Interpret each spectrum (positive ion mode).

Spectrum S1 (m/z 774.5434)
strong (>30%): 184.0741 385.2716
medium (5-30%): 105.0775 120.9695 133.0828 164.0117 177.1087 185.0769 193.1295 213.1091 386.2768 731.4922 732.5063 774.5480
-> Ion formula probably C45H77NO7P+. This scan alone may not settle the call. (p = 0.66). Eluted at 9.9 min.
Annotated peaks: 120.9695 C2H2O4P+ | 164.0117 C4H7NO4P+ | 731.4922 C42H70NO7P+• | 732.5063 C43H73O7P+• | 774.5480 precursor

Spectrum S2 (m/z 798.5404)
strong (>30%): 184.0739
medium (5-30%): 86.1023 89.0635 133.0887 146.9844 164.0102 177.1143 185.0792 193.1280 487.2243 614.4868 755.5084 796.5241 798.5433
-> Ion formula probably C40H81NO12P+. The call may need more than this one scan. (p = 0.69). Eluted at 9.9 min.
Annotated peaks: 133.0887 C9H11N+• | 146.9844 C4H4O4P+ | 164.0102 C4H7NO4P+ | 177.1143 C11H15NO+• | 755.5084 C38H76O12P+ loss of C2H5N | 798.5433 precursor

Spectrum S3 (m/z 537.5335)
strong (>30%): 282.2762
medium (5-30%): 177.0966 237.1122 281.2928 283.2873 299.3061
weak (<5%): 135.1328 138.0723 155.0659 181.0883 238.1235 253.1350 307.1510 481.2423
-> Ion formula probably C34H69N2O2+. Much of the strong signal is not assigned to this ion. Eluted at 9.9 min.

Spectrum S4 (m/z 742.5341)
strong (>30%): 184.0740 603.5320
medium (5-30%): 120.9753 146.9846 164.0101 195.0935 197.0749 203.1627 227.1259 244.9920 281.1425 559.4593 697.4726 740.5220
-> Ion C41H77NO8P+, likely [M+H]+ of C41H76NO8P; structure open. Likely class: Glycerophospholipids. (p = 0.76). Eluted at 9.9 min.
Annotated peaks: 146.9846 C4H4O4P+ | 164.0101 C4H7NO4P+

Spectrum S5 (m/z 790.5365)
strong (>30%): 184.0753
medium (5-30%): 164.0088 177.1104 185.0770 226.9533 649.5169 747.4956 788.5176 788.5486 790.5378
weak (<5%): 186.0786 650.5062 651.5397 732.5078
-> Ion formula probably C43H78NNaO8P+. Another ion of the same compound would help confirm this. (p = 0.79). Eluted at 10.1 min.
Annotated peaks: 164.0088 C2H8NNaO4P+ | 649.5169 C41H70NaO4+ | 747.4956 C41H73NaO8P+ loss of C2H5N | 790.5378 precursor

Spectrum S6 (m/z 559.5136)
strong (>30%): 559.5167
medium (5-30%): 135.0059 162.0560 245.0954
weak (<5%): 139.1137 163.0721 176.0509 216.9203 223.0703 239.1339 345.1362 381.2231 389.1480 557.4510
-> Ion formula probably C34H68N2NaO2+. Another ion of the same compound would help confirm this. Eluted at 10.5 min.

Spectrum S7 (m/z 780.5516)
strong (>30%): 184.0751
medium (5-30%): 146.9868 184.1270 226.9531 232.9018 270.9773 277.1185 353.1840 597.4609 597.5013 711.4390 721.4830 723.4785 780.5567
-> Ion C44H79NO8P+, likely [M+H]+ of C44H78NO8P; structure open. Likely class: Glycerophospholipids. (p = 0.78). Eluted at 10.6 min.
Annotated peaks: 277.1185 C12H22O5P+ | 721.4830 C41H70O8P+ loss of C3H9N | 780.5567 precursor

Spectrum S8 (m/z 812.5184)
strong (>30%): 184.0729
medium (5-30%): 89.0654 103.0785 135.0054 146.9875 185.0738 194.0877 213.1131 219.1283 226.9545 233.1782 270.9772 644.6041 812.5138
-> Ion formula probably C47H75NO8P+. Likely class: Glycerophospholipids. (p = 0.59). Eluted at 10.7 min.
Annotated peaks: 213.1131 C11H17O4+

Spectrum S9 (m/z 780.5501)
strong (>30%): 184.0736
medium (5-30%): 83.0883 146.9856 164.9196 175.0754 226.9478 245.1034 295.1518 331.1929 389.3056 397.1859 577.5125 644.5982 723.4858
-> Ion C44H79NO8P+, likely [M+H]+ of C44H78NO8P; structure open. Likely class: Glycerophospholipids. (p = 0.97). Eluted at 10.8 min.
Annotated peaks: 146.9856 C4H4O4P+ | 175.0754 C11H11O2+ | 331.1929 C20H27O4+ | 389.3056 C25H41O3+ | 644.5982 C42H78NO3+

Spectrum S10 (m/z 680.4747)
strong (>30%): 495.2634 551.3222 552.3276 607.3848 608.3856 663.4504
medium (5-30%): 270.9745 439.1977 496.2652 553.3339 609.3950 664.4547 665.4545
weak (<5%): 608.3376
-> Ion formula probably C42H67NO4P+. Likely class: Organic phosphoric acids and derivatives. (p = 0.75). Eluted at 12.0 min.
Annotated peaks: 495.2634 C30H40O4P+ | 608.3856 C37H55NO4P+ loss of C5H12 | 609.3950 C37H56NO4P+• | 663.4504 C42H64O4P+ loss of NH3 | 664.4547 C41H63NO4P+ loss of CH4

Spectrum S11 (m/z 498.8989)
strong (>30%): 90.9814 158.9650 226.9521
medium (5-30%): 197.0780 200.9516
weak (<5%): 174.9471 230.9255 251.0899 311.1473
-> Reads as salt cluster ion (C7H3O10F6Na6+). (p = 0.96). Eluted at 13.3 min.

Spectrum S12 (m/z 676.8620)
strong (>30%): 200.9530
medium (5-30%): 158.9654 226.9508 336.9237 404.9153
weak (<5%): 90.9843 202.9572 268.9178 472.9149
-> Reads as inorganic or metal-containing ion. (p = 0.80). Eluted at 13.3 min.

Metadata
Organism or sample type: Mus musculus
Acquired on: maXis 4G
Study design: Mice were gavaged with vehicle or bile acids (glycocholic, taurocholic, a mix of novel phenylalanocholic, leucocholic and tyrosocholic acids, and PLT). Feces, blood and gut and liver tissues were sampled to follow bile acid metabolism and distribution.
Preparation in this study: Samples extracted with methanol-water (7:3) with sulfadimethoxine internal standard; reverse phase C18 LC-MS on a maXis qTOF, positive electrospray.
This injection: extract: methanol-water (7:3); material: blood; treatment: PLT bile acid gavage
Data set: Bile acids gavage experiment
MassIVE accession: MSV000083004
